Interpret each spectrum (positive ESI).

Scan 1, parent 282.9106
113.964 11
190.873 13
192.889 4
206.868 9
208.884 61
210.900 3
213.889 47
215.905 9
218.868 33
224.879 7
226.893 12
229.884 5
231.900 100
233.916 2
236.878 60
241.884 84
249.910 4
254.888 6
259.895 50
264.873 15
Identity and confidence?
Reads as inorganic or metal-containing ion. Confidence 0.80. Observed at 0.0 min.

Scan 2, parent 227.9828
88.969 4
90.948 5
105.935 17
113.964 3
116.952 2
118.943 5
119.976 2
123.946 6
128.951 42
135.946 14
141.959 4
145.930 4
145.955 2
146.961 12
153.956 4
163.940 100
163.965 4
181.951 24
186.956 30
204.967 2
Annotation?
Reads as inorganic or metal-containing ion. Confidence 0.80. Observed at 0.0 min.

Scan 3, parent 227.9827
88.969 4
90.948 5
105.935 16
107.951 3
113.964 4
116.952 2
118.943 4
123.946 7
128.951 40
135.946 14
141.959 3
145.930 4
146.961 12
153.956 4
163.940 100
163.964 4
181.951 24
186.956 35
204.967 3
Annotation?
Reads as inorganic or metal-containing ion. Confidence 0.80. Observed at 1.0 min.

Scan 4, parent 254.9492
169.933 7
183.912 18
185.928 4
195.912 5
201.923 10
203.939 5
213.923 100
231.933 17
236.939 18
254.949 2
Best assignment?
Reads as inorganic or metal-containing ion. Confidence 0.80. Observed at 1.2 min.

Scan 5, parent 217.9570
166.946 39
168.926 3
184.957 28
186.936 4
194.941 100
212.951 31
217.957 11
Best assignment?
Reads as inorganic or metal-containing ion. Confidence 0.80. Observed at 1.8 min.

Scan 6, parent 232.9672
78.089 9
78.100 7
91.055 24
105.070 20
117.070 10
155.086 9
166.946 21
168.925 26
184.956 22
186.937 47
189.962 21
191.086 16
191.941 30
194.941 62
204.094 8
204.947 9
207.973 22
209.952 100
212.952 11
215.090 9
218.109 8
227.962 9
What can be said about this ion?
Reads as inorganic or metal-containing ion. Confidence 0.65. Observed at 4.0 min.

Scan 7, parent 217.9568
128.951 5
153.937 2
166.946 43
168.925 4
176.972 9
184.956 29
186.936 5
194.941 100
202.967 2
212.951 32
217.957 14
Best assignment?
Reads as inorganic or metal-containing ion. Confidence 0.80. Observed at 4.2 min.

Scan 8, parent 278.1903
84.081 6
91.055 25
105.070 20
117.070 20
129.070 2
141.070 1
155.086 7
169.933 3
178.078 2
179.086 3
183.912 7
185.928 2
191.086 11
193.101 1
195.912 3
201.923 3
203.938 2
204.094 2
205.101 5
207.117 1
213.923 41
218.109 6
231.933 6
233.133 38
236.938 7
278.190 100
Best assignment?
Composition C20H24N+; not identified further. Confidence 1.00. Observed at 4.4 min.

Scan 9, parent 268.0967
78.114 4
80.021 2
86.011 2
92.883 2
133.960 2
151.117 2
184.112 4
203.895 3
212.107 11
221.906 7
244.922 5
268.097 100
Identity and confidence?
Best ion formula, uncertain: C16H14NO3+. This scan alone may not settle the call. Observed at 4.7 min.

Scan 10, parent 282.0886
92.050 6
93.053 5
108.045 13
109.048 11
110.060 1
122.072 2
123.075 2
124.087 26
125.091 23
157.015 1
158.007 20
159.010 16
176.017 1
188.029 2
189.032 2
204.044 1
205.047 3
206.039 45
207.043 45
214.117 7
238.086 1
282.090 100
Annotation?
Not annotated. Observed at 4.9 min.

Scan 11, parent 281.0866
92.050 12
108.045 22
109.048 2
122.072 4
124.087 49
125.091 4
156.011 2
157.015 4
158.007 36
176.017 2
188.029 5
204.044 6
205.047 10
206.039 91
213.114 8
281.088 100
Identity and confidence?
Unknown. Observed at 5.0 min.

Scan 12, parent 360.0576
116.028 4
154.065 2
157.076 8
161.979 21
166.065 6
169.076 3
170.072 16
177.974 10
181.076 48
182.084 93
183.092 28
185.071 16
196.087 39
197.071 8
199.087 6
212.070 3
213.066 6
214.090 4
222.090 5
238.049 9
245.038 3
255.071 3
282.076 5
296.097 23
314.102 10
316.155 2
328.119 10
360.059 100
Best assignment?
Formula candidates: C15H16FKN3O2S+ (score 0.49, explains 85%). Observed at 5.1 min.

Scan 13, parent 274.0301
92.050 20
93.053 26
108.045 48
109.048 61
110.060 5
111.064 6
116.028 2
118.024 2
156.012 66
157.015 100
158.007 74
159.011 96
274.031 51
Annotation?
No annotation. Observed at 5.1 min.

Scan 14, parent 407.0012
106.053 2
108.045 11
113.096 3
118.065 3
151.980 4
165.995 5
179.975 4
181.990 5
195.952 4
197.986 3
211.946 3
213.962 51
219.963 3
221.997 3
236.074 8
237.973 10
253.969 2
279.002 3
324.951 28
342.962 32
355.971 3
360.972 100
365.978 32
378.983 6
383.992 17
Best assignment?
Reads as inorganic or metal-containing ion. Confidence 0.80. Observed at 5.1 min.

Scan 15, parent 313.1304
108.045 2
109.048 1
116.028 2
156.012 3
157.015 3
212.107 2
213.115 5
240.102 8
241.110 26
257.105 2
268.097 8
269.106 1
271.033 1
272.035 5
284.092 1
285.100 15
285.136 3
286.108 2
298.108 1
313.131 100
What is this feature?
Formula candidates: C16H17N4O3+ (score 0.10, explains 72%). Precursor loses CO to 285.136, C2H4 to 285.100. Observed at 5.1 min.

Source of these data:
Acquired on: Q Exactive
Run type: pooled QC
Data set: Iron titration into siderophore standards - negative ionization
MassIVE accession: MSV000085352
